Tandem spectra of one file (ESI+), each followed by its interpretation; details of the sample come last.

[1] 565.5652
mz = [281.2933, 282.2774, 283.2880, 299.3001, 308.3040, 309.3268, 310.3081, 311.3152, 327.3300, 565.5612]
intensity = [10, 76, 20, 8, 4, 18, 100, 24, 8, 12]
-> Ion formula C36H73N2O2+; adduct and structure open. This scan alone may not settle the call. Retention 11.5 min.

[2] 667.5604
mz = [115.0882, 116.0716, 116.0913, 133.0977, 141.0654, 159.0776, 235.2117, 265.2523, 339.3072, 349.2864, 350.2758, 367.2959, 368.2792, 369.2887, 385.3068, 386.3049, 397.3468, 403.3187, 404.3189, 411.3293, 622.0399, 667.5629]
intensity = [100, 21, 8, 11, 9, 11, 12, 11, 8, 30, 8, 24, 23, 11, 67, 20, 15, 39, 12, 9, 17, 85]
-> Fragments with one fitting formula: 116.0716 C5H10NO2+. Formula: undetermined. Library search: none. Retention 12.2 min.

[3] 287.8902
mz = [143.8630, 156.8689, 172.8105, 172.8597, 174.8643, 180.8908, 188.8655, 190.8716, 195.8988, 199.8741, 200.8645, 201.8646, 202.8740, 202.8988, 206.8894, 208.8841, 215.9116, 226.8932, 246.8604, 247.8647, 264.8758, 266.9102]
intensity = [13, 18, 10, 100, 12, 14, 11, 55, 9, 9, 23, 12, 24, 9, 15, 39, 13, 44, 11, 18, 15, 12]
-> Best ion formula, uncertain: C4H5Cl2KNO5S+. This scan alone may not settle the call. Retention 12.5 min.

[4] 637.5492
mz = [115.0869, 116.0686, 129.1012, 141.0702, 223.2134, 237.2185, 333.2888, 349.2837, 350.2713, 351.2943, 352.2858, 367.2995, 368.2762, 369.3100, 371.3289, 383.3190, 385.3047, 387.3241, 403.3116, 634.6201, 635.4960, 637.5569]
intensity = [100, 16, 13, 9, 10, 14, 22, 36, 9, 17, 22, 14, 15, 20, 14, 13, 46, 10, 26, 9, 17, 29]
annotation = ["C5H11N2O+", "", "C6H13N2O+", "C11H9+", "", "", "C21H37N2O+", "C21H37N2O2+", "C21H36NO3+", "", "C21H38NO3+", "", "", "C21H41N2O3+", "C21H43N2O3+", "", "C21H41N2O4+", "C21H43N2O4+", "", "", "", "precursor"]
-> Best ion formula, uncertain: C38H73N2O5+. Retention 11.7 min.
Chance of each structure for C38H72N2O5 [M+H]+: CCCCCCCC=CCCCCCCCC(=O)OC(CCCCCCCC)CCCCCCC(=O)NC(CCCN)C(=O)O, p=0.19 | CCCCCCCCC=CCCCC(CCCCCCCC(=O)NC(CCCN)C(=O)O)OC(=O)CCCCCCCCCC, p=0.03 | CCCCCC=CCCCCCCCC(=O)OC(CCCCCCCCC)CCCCCCCC(=O)NC(CCCN)C(=O)O, p=0.03 | none of these, p=0.75

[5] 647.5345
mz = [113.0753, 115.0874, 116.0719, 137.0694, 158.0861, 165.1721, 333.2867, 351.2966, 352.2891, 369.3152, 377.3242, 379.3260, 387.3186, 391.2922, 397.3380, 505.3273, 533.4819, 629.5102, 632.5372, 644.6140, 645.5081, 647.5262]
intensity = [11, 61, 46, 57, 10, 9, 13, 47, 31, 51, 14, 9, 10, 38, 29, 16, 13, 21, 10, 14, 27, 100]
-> Fragments with one fitting formula: 116.0719 C5H10NO2+, 115.0874 C5H11N2O+. Formula: undetermined. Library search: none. Retention 11.5 min.

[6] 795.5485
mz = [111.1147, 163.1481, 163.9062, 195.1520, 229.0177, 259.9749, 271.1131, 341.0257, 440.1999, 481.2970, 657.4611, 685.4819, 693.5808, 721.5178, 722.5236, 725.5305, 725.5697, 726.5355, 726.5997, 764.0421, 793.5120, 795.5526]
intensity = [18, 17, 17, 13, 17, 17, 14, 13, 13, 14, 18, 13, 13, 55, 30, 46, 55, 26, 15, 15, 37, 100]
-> Fragments with one fitting formula: 163.1481 C12H19+. Formula: undetermined. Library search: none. Retention 11.2 min.

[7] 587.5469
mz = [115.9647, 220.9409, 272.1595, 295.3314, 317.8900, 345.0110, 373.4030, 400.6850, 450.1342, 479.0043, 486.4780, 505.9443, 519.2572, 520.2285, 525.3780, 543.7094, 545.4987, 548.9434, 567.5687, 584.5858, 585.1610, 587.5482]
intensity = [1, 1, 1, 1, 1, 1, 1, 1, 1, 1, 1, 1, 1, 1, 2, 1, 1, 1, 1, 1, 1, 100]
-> Ion formula C36H72N2NaO2+; adduct and structure open. Another ion of the same compound would help confirm this. Retention 11.4 min.

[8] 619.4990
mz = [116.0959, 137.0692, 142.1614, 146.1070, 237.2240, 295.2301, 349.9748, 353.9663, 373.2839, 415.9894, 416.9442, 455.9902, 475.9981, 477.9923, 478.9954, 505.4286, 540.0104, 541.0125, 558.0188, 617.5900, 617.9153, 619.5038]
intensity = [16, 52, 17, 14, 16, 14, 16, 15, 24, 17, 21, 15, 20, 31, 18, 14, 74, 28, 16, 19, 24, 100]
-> Formula: undetermined. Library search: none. Retention 11.3 min.

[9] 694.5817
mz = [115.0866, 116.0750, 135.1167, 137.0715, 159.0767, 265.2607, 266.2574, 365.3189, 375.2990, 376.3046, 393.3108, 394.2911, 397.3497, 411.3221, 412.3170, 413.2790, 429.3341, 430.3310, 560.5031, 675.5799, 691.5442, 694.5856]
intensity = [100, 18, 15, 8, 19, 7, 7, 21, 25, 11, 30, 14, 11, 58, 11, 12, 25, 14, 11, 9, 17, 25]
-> Fragments with one fitting formula: 135.1167 C10H15+, 115.0866 C5H11N2O+. Formula: undetermined. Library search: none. Retention 11.0 min.

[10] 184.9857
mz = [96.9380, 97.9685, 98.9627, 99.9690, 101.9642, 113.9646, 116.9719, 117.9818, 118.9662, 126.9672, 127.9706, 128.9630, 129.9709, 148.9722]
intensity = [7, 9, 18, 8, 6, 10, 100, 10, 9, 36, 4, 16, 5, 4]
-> Likely inorganic or metal-containing ion. Retention 12.4 min.

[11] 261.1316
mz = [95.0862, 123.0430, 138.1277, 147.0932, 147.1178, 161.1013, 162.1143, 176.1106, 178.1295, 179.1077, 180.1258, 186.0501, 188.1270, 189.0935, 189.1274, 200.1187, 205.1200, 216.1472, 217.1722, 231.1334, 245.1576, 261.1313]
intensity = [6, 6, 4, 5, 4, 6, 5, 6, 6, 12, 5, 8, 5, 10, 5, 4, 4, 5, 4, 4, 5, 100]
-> Fragments with one fitting formula: 147.1178 C11H15+, 138.1277 C9H16N+, 95.0862 C7H11+. Formula: undetermined. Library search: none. Retention 12.3 min.

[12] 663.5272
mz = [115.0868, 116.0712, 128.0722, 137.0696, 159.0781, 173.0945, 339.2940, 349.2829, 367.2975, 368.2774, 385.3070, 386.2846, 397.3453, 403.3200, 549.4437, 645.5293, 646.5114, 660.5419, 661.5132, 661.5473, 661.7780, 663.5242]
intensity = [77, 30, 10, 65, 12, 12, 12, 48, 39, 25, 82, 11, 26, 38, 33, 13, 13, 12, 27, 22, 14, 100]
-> Fragments with one fitting formula: 116.0712 C5H10NO2+, 115.0868 C5H11N2O+. Formula: undetermined. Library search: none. Retention 11.5 min.

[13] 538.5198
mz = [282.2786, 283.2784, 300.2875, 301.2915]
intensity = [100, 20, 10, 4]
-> Ranked ion formulas (unconfirmed): C34H68NO3+ (score 0.54, explains 43%). Top candidate: [M+H]+ of C34H67NO3. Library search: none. Retention 11.0 min.

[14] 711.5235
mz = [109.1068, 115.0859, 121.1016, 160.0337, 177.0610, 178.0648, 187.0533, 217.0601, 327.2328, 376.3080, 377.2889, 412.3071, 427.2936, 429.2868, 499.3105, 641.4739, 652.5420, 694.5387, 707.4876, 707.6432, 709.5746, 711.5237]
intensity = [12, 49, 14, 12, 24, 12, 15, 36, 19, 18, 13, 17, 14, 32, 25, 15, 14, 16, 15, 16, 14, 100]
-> Fragments with one fitting formula: 121.1016 C9H13+, 115.0859 C5H11N2O+. Formula: undetermined. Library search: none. Retention 11.9 min.

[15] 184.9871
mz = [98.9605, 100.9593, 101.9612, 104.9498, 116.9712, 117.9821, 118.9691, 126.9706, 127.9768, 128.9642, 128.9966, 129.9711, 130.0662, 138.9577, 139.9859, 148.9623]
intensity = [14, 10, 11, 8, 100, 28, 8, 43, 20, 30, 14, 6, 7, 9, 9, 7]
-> Likely inorganic or metal-containing ion. Retention 11.3 min.

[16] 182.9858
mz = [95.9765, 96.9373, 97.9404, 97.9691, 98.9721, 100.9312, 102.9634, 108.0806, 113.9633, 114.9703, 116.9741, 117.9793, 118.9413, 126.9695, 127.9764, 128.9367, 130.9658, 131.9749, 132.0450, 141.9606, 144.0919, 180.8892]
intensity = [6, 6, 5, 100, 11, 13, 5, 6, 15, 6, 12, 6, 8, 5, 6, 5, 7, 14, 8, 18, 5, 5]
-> Likely inorganic or metal-containing ion. Retention 13.1 min.

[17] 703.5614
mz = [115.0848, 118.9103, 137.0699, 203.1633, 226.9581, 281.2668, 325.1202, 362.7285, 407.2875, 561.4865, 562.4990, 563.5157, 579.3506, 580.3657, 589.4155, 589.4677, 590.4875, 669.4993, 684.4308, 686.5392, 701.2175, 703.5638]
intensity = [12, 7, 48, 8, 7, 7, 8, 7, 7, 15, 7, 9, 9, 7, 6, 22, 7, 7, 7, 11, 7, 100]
annotation = ["", "", "", "C11H23O3+", "", "", "", "", "C21H40N2NaO4+", "", "", "", "", "", "C32H58N2NaO6+", "", "", "", "", "", "", "precursor"]
-> Best ion formula, uncertain: C40H76N2NaO6+. Another ion of the same compound would help confirm this. Retention 12.3 min.

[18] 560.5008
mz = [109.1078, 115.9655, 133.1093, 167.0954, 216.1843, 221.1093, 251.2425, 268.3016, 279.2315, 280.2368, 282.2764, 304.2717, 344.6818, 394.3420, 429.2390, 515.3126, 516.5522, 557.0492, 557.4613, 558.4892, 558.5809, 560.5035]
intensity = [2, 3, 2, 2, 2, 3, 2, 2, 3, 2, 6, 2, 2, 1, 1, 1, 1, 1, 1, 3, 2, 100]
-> Ion formula C34H67NNaO3+; adduct and structure open. Another ion of the same compound would help confirm this. Retention 10.9 min.

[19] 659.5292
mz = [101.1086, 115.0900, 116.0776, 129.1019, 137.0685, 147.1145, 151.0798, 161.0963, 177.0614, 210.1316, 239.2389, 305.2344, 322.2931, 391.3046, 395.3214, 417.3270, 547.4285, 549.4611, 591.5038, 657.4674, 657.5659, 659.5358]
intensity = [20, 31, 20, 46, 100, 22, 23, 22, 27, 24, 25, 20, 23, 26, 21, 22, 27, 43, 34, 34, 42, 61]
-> Fragments with one fitting formula: 101.1086 C5H13N2+. Formula: undetermined. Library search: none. Retention 11.1 min.

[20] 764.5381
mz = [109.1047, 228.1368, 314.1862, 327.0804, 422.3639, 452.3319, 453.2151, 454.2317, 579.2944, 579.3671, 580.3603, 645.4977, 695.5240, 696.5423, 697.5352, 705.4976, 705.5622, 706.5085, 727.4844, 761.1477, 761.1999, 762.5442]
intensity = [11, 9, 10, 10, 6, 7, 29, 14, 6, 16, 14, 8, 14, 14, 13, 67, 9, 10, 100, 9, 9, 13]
annotation = ["", "", "", "", "C26H48NO3+", "", "", "", "", "C29H56O9P+", "C28H55NO9P+", "", "C37H76O9P+", "", "C37H78O9P+", "", "", "", "", "", "", ""]
-> Best ion formula, uncertain: C40H79NO10P+. This scan alone may not settle the call. Retention 11.9 min.

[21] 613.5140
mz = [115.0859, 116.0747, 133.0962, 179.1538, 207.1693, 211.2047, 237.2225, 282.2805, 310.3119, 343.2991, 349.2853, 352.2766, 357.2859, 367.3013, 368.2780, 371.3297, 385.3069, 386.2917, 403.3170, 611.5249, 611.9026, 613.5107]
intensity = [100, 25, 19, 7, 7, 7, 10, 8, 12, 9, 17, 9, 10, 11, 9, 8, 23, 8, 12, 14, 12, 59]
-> Fragments with one fitting formula: 133.0962 C5H13N2O2+, 115.0859 C5H11N2O+. Formula: undetermined. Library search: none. Retention 11.4 min.

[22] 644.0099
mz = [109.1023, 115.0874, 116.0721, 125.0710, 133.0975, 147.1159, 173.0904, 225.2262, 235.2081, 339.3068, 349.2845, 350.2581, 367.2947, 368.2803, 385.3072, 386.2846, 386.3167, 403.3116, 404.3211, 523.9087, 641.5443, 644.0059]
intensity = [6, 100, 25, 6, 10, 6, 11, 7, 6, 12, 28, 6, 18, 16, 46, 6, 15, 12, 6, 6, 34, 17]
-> Fragments with one fitting formula: 115.0874 C5H11N2O+, 109.1023 C8H13+. Formula: undetermined. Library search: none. Retention 12.4 min.

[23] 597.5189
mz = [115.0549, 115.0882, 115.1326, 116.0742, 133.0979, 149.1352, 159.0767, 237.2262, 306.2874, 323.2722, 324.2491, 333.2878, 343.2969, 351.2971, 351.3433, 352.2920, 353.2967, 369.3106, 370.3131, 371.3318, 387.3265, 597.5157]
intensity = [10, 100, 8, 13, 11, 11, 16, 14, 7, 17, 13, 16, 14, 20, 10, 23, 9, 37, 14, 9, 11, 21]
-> Fragments with one fitting formula: 115.0549 C9H7+. Formula: undetermined. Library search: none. Retention 11.7 min.

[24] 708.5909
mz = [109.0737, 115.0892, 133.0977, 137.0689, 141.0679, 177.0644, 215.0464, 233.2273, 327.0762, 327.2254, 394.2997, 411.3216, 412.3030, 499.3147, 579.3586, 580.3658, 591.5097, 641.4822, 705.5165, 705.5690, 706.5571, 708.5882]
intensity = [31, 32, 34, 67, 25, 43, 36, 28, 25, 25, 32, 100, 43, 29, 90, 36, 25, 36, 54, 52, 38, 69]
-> Formula: undetermined. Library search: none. Retention 11.9 min.

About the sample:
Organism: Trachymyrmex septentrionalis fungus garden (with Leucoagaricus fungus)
MS platform: maXis
Method: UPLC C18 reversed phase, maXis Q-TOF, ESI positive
Extract: dichloromethane-methanol 2:1
Setting: North Carolina (colony collection site)
Material: fungus garden
Health: healthy
Latitude and longitude as deposited: 34.58 N, 78.45 W
Study: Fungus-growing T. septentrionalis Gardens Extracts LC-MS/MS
Keywords: Trachymyrmex septentrionalis
Accession: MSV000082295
